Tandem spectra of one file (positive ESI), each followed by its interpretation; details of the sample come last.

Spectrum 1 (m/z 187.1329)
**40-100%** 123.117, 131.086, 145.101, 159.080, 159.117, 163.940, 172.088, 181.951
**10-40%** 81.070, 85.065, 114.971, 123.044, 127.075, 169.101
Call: Ion formula probably C10H19O3+. This scan alone may not settle the call. Retention time: 6.0 min.

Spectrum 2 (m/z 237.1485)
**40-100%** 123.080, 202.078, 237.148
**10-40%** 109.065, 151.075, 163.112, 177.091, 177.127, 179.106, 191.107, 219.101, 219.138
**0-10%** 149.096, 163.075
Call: C14H21O3+; most likely C14H20O3 as [M+H]+. No structure assigned. Confidence 0.78. Retention time: 6.1 min.
Peak formulas, by exact mass: 109.065 = C7H9O+; 149.096 = C10H13O+; 151.075 = C9H11O2+; 163.075 = C10H11O2+; 163.112 = C11H15O+; 177.091 = C11H13O2+; 177.127 = C12H17O+; 179.106 = C11H15O2+; 191.107 = C12H15O2+; 219.138 = C14H19O2+; 237.148 = C14H21O3+ precursor
Chance of each structure for C14H20O3 [M+H]+: 0.16 CC(=O)C=C(C)C12OOC(C=C1C)CC2(C)C; 0.04 foedanolide, CCCCC1C(=O)C(C)=C(C)C12CCC(=O)O2; 0.80 none of these

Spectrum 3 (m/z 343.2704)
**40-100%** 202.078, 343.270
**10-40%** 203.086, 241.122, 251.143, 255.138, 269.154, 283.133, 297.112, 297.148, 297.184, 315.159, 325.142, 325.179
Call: Unknown. Retention time: 6.1 min.

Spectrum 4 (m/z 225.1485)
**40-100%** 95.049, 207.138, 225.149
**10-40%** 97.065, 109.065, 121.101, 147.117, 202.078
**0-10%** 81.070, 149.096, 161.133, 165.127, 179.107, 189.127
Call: C13H21O3+; most likely C13H20O3 as [M+H]+. No structure assigned. This scan alone may not settle the call. Confidence 0.87. Retention time: 6.1 min.
Peak formulas, by exact mass: 81.070 = C6H9+; 95.049 = C6H7O+; 97.065 = C6H9O+; 109.065 = C7H9O+; 147.117 = C11H15+; 149.096 = C10H13O+; 161.133 = C12H17+; 165.127 = C11H17O+; 179.107 = C11H15O2+; 189.127 = C13H17O+; 207.138 = C13H19O2+; 225.149 = C13H21O3+ precursor

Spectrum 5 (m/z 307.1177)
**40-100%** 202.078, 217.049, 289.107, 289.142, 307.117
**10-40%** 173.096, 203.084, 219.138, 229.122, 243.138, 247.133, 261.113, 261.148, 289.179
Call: Composition C16H19O6+; not identified further. Confidence 0.99. Retention time: 6.1 min.
Peak formulas, by exact mass: 173.096 = C12H13O+; 217.049 = C12H9O4+; 219.138 = C14H19O2+; 229.122 = C15H17O2+; 261.113 = C15H17O4+; 289.107 = C16H17O5+; 307.117 = C16H19O6+ precursor

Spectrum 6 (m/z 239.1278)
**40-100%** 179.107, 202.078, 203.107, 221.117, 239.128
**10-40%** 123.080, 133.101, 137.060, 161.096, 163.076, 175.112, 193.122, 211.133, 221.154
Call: C13H19O4+; most likely C13H18O4 as [M+H]+. No structure assigned. Confidence 0.80. Retention time: 6.1 min.
Peak formulas, by exact mass: 133.101 = C10H13+; 137.060 = C8H9O2+; 161.096 = C11H13O+; 163.076 = C10H11O2+; 175.112 = C12H15O+; 179.107 = C11H15O2+; 193.122 = C12H17O2+; 203.107 = C13H15O2+; 211.133 = C12H19O3+; 221.117 = C13H17O3+; 239.128 = C13H19O4+ precursor

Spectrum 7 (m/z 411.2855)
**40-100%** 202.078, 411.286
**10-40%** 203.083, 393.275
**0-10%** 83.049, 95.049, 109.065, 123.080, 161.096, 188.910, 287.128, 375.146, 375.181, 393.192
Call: Precursor loses H2O to 393.275. Small ions: 109.065 C7H9O+, 95.049 C6H7O+, 83.049 C5H7O+. Retention time: 6.1 min.

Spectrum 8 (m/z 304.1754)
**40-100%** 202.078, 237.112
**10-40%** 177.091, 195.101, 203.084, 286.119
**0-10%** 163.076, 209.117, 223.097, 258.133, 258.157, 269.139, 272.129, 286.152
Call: Composition C14H26NO6+; not identified further. This scan alone may not settle the call. Retention time: 6.1 min.

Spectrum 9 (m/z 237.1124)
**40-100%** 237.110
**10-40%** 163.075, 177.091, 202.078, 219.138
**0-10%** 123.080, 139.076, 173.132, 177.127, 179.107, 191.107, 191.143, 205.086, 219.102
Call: Precursor loses H2O to 219.102, CH4O to 205.086, CH2O2 to 191.107, C2H4O2 to 177.091. Small ions: 139.076 C8H11O2+. Retention time: 6.1 min.

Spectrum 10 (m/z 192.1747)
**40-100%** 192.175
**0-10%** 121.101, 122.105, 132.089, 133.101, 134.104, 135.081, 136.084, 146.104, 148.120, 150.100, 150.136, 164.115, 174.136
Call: Precursor loses C3H9N to 133.101. Small ions: 133.101 C10H13+. Retention time: 6.2 min.

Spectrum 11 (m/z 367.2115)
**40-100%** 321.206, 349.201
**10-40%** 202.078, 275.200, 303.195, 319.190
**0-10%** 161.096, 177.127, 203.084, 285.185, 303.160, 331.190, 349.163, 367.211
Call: C20H31O6+; most likely C20H30O6 as [M+H]+. No structure assigned. Confidence 0.87. Retention time: 6.2 min.
Peak formulas, by exact mass: 161.096 = C11H13O+; 177.127 = C12H17O+; 275.200 = C18H27O2+; 285.185 = C19H25O2+; 303.160 = C18H23O4+; 303.195 = C19H27O3+; 319.190 = C19H27O4+; 321.206 = C19H29O4+; 331.190 = C20H27O4+; 349.201 = C20H29O5+; 367.211 = C20H31O6+ precursor

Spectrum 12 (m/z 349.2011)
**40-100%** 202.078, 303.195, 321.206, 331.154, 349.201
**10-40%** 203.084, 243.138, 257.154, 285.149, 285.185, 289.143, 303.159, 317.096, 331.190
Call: Composition C20H29O5+; not identified further. Confidence 0.97. Retention time: 6.2 min.
Peak formulas, by exact mass: 243.138 = C16H19O2+; 257.154 = C17H21O2+; 285.149 = C18H21O3+; 285.185 = C19H25O2+; 289.143 = C17H21O4+; 303.159 = C18H23O4+; 303.195 = C19H27O3+; 321.206 = C19H29O4+; 331.190 = C20H27O4+; 349.201 = C20H29O5+ precursor

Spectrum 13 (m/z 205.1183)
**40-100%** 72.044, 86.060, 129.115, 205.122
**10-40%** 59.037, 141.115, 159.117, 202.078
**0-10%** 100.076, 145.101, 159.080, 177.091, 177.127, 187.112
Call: Small ions: 100.076 C5H10NO+, 86.060 C4H8NO+, 72.044 C3H6NO+. Tentative formulas, best first: C8H17N2O4+ (score 0.38, explains 52%). Retention time: 6.2 min.

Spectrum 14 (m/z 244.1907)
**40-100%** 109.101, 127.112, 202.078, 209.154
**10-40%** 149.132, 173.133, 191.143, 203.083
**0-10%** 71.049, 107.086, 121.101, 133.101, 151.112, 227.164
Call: C13H26NO3+; most likely C13H22O3 as [M+NH4]+. No structure assigned. Confidence 0.94. Retention time: 6.2 min.
Peak formulas, by exact mass: 71.049 = C4H7O+; 107.086 = C8H11+; 109.101 = C8H13+; 127.112 = C8H15O+; 133.101 = C10H13+; 149.132 = C11H17+; 151.112 = C10H15O+; 173.133 = C13H17+; 191.143 = C13H19O+; 209.154 = C13H21O2+; 227.164 = C13H23O3+

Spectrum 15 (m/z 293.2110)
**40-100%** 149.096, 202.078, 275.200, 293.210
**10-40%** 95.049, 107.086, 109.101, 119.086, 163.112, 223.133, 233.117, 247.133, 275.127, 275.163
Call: Composition C18H29O3+; not identified further. Confidence 0.99. Retention time: 6.2 min.
Peak formulas, by exact mass: 95.049 = C6H7O+; 107.086 = C8H11+; 109.101 = C8H13+; 119.086 = C9H11+; 149.096 = C10H13O+; 163.112 = C11H15O+; 223.133 = C13H19O3+; 275.200 = C18H27O2+; 293.210 = C18H29O3+ precursor

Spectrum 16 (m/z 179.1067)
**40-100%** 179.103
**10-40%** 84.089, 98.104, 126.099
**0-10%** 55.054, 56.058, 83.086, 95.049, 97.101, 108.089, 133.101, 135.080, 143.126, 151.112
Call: Precursor loses CO to 151.112, CH2O2 to 133.101. Small ions: 151.112 C10H15O+, 135.080 C9H11O+, 133.101 C10H13+, 97.101 C7H13+, 95.049 C6H7O+, 83.086 C6H11+, 55.054 C4H7+. Retention time: 6.2 min.

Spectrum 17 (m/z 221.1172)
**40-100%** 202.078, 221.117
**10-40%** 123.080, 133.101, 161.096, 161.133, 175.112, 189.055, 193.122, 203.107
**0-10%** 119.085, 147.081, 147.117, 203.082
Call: Composition C13H17O3+; not identified further. Confidence 1.00. Retention time: 6.2 min.
Peak formulas, by exact mass: 119.085 = C9H11+; 133.101 = C10H13+; 147.081 = C10H11O+; 147.117 = C11H15+; 161.096 = C11H13O+; 175.112 = C12H15O+; 193.122 = C12H17O2+; 203.107 = C13H15O2+; 221.117 = C13H17O3+ precursor

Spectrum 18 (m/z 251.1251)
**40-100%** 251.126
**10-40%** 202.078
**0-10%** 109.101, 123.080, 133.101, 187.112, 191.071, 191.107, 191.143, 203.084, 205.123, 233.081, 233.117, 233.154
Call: Composition C12H20NaO4+; not identified further. This ion alone may not settle the call. Retention time: 6.3 min.

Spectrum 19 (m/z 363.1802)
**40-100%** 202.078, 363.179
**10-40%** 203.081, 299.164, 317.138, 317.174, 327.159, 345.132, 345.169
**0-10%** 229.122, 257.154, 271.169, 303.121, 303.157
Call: C20H27O6+; most likely C20H26O6 as [M+H]+. No structure assigned. Confidence 0.90. Retention time: 6.3 min.
Peak formulas, by exact mass: 229.122 = C15H17O2+; 257.154 = C17H21O2+; 271.169 = C18H23O2+; 299.164 = C19H23O3+; 317.138 = C18H21O5+; 317.174 = C19H25O4+; 327.159 = C20H23O4+; 345.169 = C20H25O5+; 363.179 = C20H27O6+ precursor

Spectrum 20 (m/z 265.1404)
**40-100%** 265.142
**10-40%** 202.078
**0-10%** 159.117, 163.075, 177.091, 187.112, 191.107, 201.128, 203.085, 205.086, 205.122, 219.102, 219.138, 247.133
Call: No annotation. Retention time: 6.3 min.

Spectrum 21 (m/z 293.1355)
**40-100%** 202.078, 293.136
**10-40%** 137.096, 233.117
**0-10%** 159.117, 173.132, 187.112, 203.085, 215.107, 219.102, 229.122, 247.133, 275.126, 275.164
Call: Ion formula probably C14H22NaO5+. This ion alone may not settle the call. Retention time: 6.3 min.

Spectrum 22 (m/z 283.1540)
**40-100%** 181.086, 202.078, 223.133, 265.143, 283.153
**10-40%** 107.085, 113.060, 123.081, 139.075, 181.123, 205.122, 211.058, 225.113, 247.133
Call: C15H23O5+; most likely C15H22O5 as [M+H]+. No structure assigned. Confidence 0.95. Retention time: 6.3 min.
Peak formulas, by exact mass: 107.085 = C8H11+; 113.060 = C6H9O2+; 139.075 = C8H11O2+; 181.086 = C10H13O3+; 181.123 = C11H17O2+; 205.122 = C13H17O2+; 223.133 = C13H19O3+; 225.113 = C12H17O4+; 247.133 = C15H19O3+; 265.143 = C15H21O4+; 283.153 = C15H23O5+ precursor
Chance of each structure for C15H22O5 [M+H]+: 0.45 artemisinin, CC1CCC2C(C)C(=O)OC3OC4(C)CCC1C32OO4; 0.12 CC1CCC2C(C=O)COC3OC4(C)CCC1C32OO4; 0.07 CC1CCC2CC(=O)OC3(C)OC4(C)CCC1C23OO4; 0.06 CCC1C(=O)OC2OC3(C)CCC4CCCC1C42OO3; 0.05 CC1CCC23OOC(C)(O2)C2OC3(C1)C(C)C(=O)C2C; 0.25 none of these

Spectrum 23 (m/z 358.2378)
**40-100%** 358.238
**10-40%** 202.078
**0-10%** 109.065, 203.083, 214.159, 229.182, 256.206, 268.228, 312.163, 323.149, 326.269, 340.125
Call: Tentative formulas, best first: C22H32NO3+ (score 0.20, explains 33%). Retention time: 6.3 min.

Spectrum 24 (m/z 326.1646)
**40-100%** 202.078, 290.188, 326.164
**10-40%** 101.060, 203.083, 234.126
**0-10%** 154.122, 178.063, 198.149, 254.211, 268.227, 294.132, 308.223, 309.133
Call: Precursor loses HCl to 290.188. Small ions: 101.060 C5H9O2+. Retention time: 6.4 min.

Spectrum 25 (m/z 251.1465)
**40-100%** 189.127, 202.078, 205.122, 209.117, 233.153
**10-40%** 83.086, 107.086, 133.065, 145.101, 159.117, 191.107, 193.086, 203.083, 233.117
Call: Small ions: 159.117 C12H15+, 145.101 C11H13+, 107.086 C8H11+, 83.086 C6H11+. Retention time: 6.4 min.

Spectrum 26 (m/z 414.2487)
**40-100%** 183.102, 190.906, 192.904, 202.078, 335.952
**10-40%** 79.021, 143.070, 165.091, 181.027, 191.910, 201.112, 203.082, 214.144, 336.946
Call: C21H36NO7+; most likely C21H35NO7 as [M+H]+. No structure assigned. Confidence 0.83. Retention time: 6.4 min.
Peak formulas, by exact mass: 143.070 = C7H11O3+; 165.091 = C10H13O2+; 183.102 = C10H15O3+; 201.112 = C10H17O4+; 214.144 = C11H20NO3+

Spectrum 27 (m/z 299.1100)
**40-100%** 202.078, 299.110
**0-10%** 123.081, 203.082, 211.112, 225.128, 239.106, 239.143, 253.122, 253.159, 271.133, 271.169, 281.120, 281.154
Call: Tentative formulas, best first: C18H19O2S+ (score 0.58, explains 53%). Top candidate: [M+H]+ of C18H18O2S. Assuming C18H19O2S+: fragment formulas: 253.122 C17H17O2+, 239.143 C17H19O+, 225.128 C16H17O+, 211.112 C15H15O+. Retention time: 6.4 min.

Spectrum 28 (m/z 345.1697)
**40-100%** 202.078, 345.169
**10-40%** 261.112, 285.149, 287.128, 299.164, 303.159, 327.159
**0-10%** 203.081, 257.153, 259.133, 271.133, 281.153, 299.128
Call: Composition C20H25O5+; not identified further. Confidence 1.00. Retention time: 6.4 min.
Peak formulas, by exact mass: 257.153 = C17H21O2+; 259.133 = C16H19O3+; 261.112 = C15H17O4+; 271.133 = C17H19O3+; 281.153 = C19H21O2+; 285.149 = C18H21O3+; 287.128 = C17H19O4+; 299.128 = C18H19O4+; 299.164 = C19H23O3+; 303.159 = C18H23O4+; 327.159 = C20H23O4+; 345.169 = C20H25O5+ precursor

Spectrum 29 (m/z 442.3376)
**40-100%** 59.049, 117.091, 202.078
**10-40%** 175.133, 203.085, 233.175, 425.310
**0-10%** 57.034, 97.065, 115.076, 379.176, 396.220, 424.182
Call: Likely PPG (7), CC(O)COC(C)COC(C)COC(C)COC(C)COC(C)COC(C)CO (C21H44O8, [M+NH4]+). Likely class: Organooxygen compounds. Confidence 0.82. Retention time: 6.4 min.
Peak formulas, by exact mass: 57.034 = C3H5O+; 59.049 = C3H7O+; 117.091 = C6H13O2+; 175.133 = C9H19O3+; 233.175 = C12H25O4+; 425.310 = C21H45O8+
Chance of each structure for C21H44O8 [M+NH4]+: 0.82 PPG (7), CC(O)COC(C)COC(C)COC(C)COC(C)COC(C)COC(C)CO; 0.03 CC(O)COCC(C)OCC(C)OCC(C)OCC(C)OCC(C)OCC(C)O; 0.15 none of these

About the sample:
Listed for the study as a whole: Synechococcus, environmental samples
MS platform: Orbitrap Exploris 480
This injection: method: Pos mode, MS2, Orbitrap Exploris 480, C18; material: DOM extract with high algal extract (45 ug)
Title: DOM Interlab Ring Trial LCMS - Lab 26
Keywords: LCMS, DOM, Algal, Interlab
